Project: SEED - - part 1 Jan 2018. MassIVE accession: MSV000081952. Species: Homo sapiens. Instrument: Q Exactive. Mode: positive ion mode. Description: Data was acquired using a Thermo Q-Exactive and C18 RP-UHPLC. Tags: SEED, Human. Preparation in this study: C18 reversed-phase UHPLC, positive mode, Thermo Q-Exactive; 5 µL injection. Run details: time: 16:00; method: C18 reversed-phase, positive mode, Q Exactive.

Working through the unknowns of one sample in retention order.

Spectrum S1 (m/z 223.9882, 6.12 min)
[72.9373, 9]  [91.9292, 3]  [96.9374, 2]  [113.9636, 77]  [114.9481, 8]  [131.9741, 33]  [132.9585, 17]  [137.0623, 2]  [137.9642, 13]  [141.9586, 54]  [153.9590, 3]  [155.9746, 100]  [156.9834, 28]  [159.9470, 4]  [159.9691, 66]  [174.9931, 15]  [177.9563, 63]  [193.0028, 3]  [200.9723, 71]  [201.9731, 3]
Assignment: Reads as inorganic or metal-containing ion. (p = 0.80)

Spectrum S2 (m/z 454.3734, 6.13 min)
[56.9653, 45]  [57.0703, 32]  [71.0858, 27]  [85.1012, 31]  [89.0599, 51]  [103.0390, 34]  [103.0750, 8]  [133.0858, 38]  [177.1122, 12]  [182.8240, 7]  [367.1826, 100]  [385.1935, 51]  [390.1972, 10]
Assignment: The ion is C23H52NO7+. (p = 0.93).
Peak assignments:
- 177.1122 C8H17O4+
- 133.0858 C6H13O3+
- 103.0750 C5H11O2+
- 103.0390 C4H7O3+
- 89.0599 C4H9O2+
- 85.1012 C6H13+
- 71.0858 C5H11+
- 57.0703 C4H9+

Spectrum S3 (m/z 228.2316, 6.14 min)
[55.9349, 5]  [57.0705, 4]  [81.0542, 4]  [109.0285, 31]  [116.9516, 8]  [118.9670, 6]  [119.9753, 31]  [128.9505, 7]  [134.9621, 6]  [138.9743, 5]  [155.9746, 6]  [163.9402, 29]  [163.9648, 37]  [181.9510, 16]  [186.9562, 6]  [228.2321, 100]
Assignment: Reads as inorganic or metal-containing ion. (p = 0.80)

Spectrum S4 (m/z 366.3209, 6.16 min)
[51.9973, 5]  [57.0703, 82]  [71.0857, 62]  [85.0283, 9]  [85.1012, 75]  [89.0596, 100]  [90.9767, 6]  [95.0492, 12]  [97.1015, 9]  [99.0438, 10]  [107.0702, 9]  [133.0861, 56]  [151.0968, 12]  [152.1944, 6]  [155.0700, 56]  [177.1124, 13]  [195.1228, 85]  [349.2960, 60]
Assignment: [M+NH4]+ of C19H40O5; a weak lead is 2-[2-[2-(2-undecoxyethoxy)ethoxy]ethoxy]ethanol, CCCCCCCCCCCOCCOCCOCCOCCO or something close to it. (p = 0.51).
Peak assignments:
- 349.2960 C19H41O5+ loss of NH3
- 195.1228 C8H19O5+
- 151.0968 C6H15O4+
- 107.0702 C4H11O3+
- 99.0438 C5H7O2+
- 97.1015 C7H13+
- 95.0492 C6H7O+
- 85.1012 C6H13+
- 85.0283 C4H5O2+
- 71.0857 C5H11+
- 57.0703 C4H9+
Candidates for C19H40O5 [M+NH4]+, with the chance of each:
- 2-[2-[2-(2-undecoxyethoxy)ethoxy]ethoxy]ethanol, CCCCCCCCCCCOCCOCCOCCOCCO 0.27
- 2-[2-[2-[2-(3-methyldecoxy)ethoxy]ethoxy]ethoxy]ethanol, CCCCCCCC(C)CCOCCOCCOCCOCCO 0.06
- 2-[2-[2-[2-(8-methyldecoxy)ethoxy]ethoxy]ethoxy]ethanol, CCC(C)CCCCCCCOCCOCCOCCOCCO 0.05
- not listed 0.62

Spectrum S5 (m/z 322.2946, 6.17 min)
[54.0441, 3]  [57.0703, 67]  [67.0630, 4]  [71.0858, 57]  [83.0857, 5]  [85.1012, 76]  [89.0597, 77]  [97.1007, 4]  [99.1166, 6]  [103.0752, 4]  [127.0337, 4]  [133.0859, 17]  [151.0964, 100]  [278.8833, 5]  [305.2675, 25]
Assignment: [M+NH4]+ of C17H36O4; probably 2-[2-(2-undecoxyethoxy)ethoxy]ethanol, CCCCCCCCCCCOCCOCCOCCO or a near isomer. (p = 0.72).
Peak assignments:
- 305.2675 C17H37O4+ loss of NH3
- 151.0964 C6H15O4+
- 103.0752 C5H11O2+
- 99.1166 C7H15+
- 97.1007 C7H13+
- 85.1012 C6H13+
- 83.0857 C6H11+
- 71.0858 C5H11+
- 57.0703 C4H9+
Candidates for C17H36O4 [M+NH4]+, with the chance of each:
- 2-[2-(2-undecoxyethoxy)ethoxy]ethanol, CCCCCCCCCCCOCCOCCOCCO 0.72
- not listed 0.28

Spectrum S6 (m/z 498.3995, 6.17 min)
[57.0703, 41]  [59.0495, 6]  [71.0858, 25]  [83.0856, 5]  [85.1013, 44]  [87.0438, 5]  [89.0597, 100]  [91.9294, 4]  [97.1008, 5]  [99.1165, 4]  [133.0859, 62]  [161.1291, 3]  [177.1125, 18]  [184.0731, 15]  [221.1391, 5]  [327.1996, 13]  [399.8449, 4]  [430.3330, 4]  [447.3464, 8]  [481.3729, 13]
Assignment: [M+NH4]+ of C25H52O8; a weak lead is CCCCCCCCCCCOCCOCCOCCOCCOCCOCCOCCO or something close to it. Likely class: Organooxygen compounds. (p = 0.52).
Peak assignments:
- 481.3729 C25H53O8+ loss of NH3
- 221.1391 C10H21O5+
- 184.0731 C9H12O4+•
- 177.1125 C8H17O4+
- 133.0859 C6H13O3+
- 99.1165 C7H15+
- 97.1008 C7H13+
- 89.0597 C4H9O2+
- 87.0438 C4H7O2+
- 85.1013 C6H13+
- 83.0856 C6H11+
- 71.0858 C5H11+
- 59.0495 C3H7O+
- 57.0703 C4H9+
Candidates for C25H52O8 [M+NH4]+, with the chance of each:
- CCCCCCCCCCOCC(C)OCCOCCOCCOCCOCCOCCO 0.30
- CCCCCCCCCCCOCCOCCOCCOCCOCCOCCOCCO 0.12
- not listed 0.58

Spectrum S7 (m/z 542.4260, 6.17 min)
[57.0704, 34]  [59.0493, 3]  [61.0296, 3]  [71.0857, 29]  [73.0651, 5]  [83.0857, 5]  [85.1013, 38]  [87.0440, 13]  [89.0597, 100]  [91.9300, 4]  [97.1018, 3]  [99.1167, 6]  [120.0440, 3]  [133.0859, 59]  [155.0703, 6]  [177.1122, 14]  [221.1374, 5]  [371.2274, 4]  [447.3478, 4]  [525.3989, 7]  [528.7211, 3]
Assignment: [M+NH4]+ of C27H56O9; a weak lead is CCCCCCCCCCCOCCOCCOCCOCCOCCOCCOCCOCCO or something close to it. (p = 0.60).
Peak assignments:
- 525.3989 C27H57O9+ loss of NH3
- 371.2274 C16H35O9+
- 221.1374 C10H21O5+
- 177.1122 C8H17O4+
- 155.0703 C8H11O3+
- 133.0859 C6H13O3+
- 99.1167 C7H15+
- 89.0597 C4H9O2+
- 87.0440 C4H7O2+
- 85.1013 C6H13+
- 83.0857 C6H11+
- 73.0651 C4H9O+
- 71.0857 C5H11+
- 57.0704 C4H9+
Candidates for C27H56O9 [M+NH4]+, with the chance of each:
- CCCCCCCCCCCOCCOCCOCCOCCOCCOCCOCCOCCO 0.60
- not listed 0.40

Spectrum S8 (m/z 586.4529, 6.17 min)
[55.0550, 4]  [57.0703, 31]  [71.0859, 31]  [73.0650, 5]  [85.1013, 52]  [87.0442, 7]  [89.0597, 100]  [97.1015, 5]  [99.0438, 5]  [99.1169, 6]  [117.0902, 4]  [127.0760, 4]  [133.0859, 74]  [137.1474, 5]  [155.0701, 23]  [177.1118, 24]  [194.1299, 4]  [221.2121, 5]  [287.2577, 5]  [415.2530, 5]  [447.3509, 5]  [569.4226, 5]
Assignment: [M+NH4]+ of C29H60O10; a weak lead is CCCCCCCCCCCOCCOCCOCCOCCOCCOCCOCCOCCOCCO or something close to it. (p = 0.60).
Peak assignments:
- 415.2530 C18H39O10+
- 287.2577 C17H35O3+
- 177.1118 C8H17O4+
- 155.0701 C8H11O3+
- 133.0859 C6H13O3+
- 127.0760 C7H11O2+
- 117.0902 C6H13O2+
- 99.1169 C7H15+
- 99.0438 C5H7O2+
- 97.1015 C7H13+
- 89.0597 C4H9O2+
- 87.0442 C4H7O2+
- 85.1013 C6H13+
- 73.0650 C4H9O+
- 71.0859 C5H11+
- 57.0703 C4H9+
Candidates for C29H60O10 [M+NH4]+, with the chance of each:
- CCCCCCCCCCCOCCOCCOCCOCCOCCOCCOCCOCCOCCO 0.60
- not listed 0.40

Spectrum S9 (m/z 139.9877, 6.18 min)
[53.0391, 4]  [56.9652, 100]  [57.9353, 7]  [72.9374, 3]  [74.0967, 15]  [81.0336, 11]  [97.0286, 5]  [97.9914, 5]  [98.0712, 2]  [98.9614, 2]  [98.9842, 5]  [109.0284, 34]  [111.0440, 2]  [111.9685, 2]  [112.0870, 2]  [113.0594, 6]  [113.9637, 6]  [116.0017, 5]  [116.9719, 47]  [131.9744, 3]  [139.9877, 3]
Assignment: Reads as inorganic or metal-containing ion. A better scan would help confirm this. (p = 0.78)

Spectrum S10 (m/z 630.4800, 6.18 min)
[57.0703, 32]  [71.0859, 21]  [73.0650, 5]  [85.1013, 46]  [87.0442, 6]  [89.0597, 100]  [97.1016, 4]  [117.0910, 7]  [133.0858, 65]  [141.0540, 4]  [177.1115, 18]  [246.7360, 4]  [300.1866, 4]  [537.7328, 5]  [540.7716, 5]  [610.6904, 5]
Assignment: [M+NH4]+ of C31H64O11; a weak lead is CCCCCCCCCCCOCCOCCOCCOCCOCCOCCOCCOCCOCCOCCO or something close to it. Likely class: Organooxygen compounds. (p = 0.60).
Peak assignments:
- 177.1115 C8H17O4+
- 141.0540 C7H9O3+
- 133.0858 C6H13O3+
- 117.0910 C6H13O2+
- 97.1016 C7H13+
- 89.0597 C4H9O2+
- 87.0442 C4H7O2+
- 85.1013 C6H13+
- 73.0650 C4H9O+
- 71.0859 C5H11+
- 57.0703 C4H9+
Candidates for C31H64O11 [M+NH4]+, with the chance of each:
- CCCCCCCCCCCOCCOCCOCCOCCOCCOCCOCCOCCOCCOCCO 0.60
- not listed 0.40

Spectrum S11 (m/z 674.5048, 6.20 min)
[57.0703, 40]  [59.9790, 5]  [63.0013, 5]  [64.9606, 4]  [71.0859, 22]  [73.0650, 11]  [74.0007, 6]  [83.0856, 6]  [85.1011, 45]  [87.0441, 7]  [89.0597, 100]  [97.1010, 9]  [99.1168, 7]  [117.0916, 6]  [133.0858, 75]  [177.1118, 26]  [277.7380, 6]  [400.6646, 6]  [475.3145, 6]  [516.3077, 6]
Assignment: [M+NH4]+ of C33H68O12; a weak lead is CCCCCCCCCCCOCCOCCOCCOCCOCCOCCOCCOCCOCCOCCOCCO or something close to it. (p = 0.66).
Peak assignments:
- 177.1118 C8H17O4+
- 133.0858 C6H13O3+
- 117.0916 C6H13O2+
- 99.1168 C7H15+
- 97.1010 C7H13+
- 89.0597 C4H9O2+
- 87.0441 C4H7O2+
- 85.1011 C6H13+
- 83.0856 C6H11+
- 73.0650 C4H9O+
- 71.0859 C5H11+
- 57.0703 C4H9+
Candidates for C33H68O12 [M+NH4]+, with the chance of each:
- CCCCCCCCCCCOCCOCCOCCOCCOCCOCCOCCOCCOCCOCCOCCO 0.66
- not listed 0.34

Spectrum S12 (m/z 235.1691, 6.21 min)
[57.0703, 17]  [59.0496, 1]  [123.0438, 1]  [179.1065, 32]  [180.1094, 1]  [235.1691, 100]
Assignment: [M+H]+ of C15H22O2, probably 3,5-Ditert-butyl-4-hydroxybenzaldehyde, CC(C)(C)c1cc(C=O)cc(C(C)(C)C)c1O. (p = 0.88).
Peak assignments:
- 235.1691 precursor
- 179.1065 C11H15O2+ loss of C4H8
- 59.0496 C3H7O+
- 57.0703 C4H9+
Candidates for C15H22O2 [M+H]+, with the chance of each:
- 3,5-Ditert-butyl-4-hydroxybenzaldehyde, CC(C)(C)c1cc(C=O)cc(C(C)(C)C)c1O 0.88
- 3,5-Di-tert-butylsalicylaldehyde, CC(C)(C)c1cc(C=O)c(O)c(C(C)(C)C)c1 0.06
- not listed 0.06

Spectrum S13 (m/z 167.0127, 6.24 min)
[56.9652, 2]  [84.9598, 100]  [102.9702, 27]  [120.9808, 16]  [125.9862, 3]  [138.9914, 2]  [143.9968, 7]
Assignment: Reads as inorganic or metal-containing ion. (p = 0.80)

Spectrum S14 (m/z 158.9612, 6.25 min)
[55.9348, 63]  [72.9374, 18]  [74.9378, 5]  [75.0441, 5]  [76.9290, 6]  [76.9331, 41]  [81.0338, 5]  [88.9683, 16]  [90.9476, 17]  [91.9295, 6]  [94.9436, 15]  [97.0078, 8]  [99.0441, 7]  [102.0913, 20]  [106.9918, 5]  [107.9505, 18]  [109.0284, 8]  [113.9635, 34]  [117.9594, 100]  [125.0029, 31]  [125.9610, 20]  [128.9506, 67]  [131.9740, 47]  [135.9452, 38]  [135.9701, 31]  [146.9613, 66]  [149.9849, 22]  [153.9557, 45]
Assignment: Reads as inorganic or metal-containing ion. (p = 0.80)

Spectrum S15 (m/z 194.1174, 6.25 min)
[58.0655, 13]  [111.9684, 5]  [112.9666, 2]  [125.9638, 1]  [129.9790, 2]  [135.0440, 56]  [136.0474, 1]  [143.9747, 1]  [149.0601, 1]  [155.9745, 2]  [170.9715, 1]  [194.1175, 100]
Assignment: C11H16NO2+; most likely C11H15NO2 as [M+H]+. No structure assigned. A better scan would help confirm this. (p = 0.81).
Peak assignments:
- 194.1175 precursor
- 135.0440 C8H7O2+ loss of C3H9N
- 58.0655 C3H8N+
Candidates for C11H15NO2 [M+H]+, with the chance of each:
- Butyl 4-aminobenzoate, CCCCOC(=O)c1ccc(N)cc1 0.29
- pentyl pyridine-4-carboxylate, CCCCCOC(=O)c1ccncc1 0.04
- not listed 0.67

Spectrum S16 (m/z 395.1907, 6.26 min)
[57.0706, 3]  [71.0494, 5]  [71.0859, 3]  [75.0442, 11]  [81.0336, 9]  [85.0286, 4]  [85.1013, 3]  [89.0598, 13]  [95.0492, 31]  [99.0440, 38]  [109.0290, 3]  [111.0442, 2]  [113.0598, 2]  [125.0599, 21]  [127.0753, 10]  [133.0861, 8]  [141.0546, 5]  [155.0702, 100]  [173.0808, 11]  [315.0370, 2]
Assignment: C17H31O10+; most likely C17H30O10 as [M+H]+. No structure assigned. (p = 0.79).
Peak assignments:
- 173.0808 C8H13O4+
- 155.0702 C8H11O3+
- 141.0546 C7H9O3+
- 133.0861 C6H13O3+
- 127.0753 C7H11O2+
- 125.0599 C7H9O2+
- 99.0440 C5H7O2+
- 95.0492 C6H7O+
- 89.0598 C4H9O2+
- 81.0336 C5H5O+
- 75.0442 C3H7O2+
- 71.0494 C4H7O+
Candidates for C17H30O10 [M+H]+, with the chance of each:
- COCC1OC(OC2C3COC(O3)C(OC)C2OC)C(OC)C(OC)C1O (in silico) 0.10
- COCC1OC(OC2C3COC(O3)C(O)C2OC)C(OC)C(OC)C1OC (in silico) 0.03
- COCC1OC(OC2C=C(OC)C(O)OC2CO)C(OC)C(OC)C1OC 0.03
- COCC1OC(OC2C3COC(O3)C(OC)C2OC)C(O)C(OC)C1OC (in silico) 0.03
- not listed 0.81

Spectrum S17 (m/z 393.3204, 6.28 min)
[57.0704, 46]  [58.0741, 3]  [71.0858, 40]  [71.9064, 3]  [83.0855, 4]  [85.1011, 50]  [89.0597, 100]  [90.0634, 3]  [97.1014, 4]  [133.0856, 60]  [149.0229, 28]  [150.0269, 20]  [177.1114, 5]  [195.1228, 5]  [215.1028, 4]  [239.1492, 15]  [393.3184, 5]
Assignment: [M+H]+ of C21H44O6; a weak lead is 2-[2-[2-[2-(2-undecoxyethoxy)ethoxy]ethoxy]ethoxy]ethanol, CCCCCCCCCCCOCCOCCOCCOCCOCCO or something close to it. Likely class: Organooxygen compounds. (p = 0.70).
Peak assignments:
- 393.3184 precursor
- 239.1492 C10H23O6+
- 195.1228 C8H19O5+
- 97.1014 C7H13+
- 85.1011 C6H13+
- 71.0858 C5H11+
- 57.0704 C4H9+
Candidates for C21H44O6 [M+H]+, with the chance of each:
- 2-[2-[2-[2-(2-undecoxyethoxy)ethoxy]ethoxy]ethoxy]ethanol, CCCCCCCCCCCOCCOCCOCCOCCOCCO 0.70
- not listed 0.30

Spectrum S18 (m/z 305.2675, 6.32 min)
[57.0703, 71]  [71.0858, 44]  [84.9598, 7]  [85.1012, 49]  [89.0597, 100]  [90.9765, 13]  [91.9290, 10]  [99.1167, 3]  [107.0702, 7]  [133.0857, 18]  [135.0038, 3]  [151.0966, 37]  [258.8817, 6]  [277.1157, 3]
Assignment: [M+H]+ of C17H36O4; probably 2-[2-(2-undecoxyethoxy)ethoxy]ethanol, CCCCCCCCCCCOCCOCCOCCO or a near isomer. (p = 0.70).
Peak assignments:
- 151.0966 C6H15O4+
- 107.0702 C4H11O3+
- 85.1012 C6H13+
- 71.0858 C5H11+
- 57.0703 C4H9+
Candidates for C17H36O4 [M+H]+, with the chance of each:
- 2-[2-(2-undecoxyethoxy)ethoxy]ethanol, CCCCCCCCCCCOCCOCCOCCO 0.70
- 2-[2-[2-(2-methyldecoxy)ethoxy]ethoxy]ethanol, CCCCCCCCC(C)COCCOCCOCCO 0.04
- not listed 0.26

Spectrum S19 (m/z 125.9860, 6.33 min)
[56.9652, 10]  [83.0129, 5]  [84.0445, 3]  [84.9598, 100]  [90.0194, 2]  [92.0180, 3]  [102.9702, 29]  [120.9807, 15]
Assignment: Reads as calcium adduct ion (CaC3H4NO2+). (p = 0.65)
